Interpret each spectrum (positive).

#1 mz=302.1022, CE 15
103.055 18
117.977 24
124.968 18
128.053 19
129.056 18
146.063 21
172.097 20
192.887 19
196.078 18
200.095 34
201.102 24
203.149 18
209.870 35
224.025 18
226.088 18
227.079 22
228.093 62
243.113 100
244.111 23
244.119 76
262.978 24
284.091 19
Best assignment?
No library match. No formula scored well. Mass differences fit H2O to 284.091. Small ions: 103.055 C8H7+. Retention time: 252 s.

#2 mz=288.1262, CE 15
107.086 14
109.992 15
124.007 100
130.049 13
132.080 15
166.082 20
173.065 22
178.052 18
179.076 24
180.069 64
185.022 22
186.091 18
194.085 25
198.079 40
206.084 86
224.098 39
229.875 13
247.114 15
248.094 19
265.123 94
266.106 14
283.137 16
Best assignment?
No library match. No formula scored well. Small ions: 107.086 C8H11+. Retention time: 268 s.

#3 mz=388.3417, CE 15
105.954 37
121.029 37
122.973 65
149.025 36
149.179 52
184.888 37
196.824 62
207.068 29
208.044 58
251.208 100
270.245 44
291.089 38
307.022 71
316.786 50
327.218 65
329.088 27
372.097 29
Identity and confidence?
Composition C22H46NO4+; not identified further. This scan alone may not settle the call. Much of the strong signal is not assigned to this ion. Retention time: 495 s.

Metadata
MS platform: Waters SYNAPT G2-S
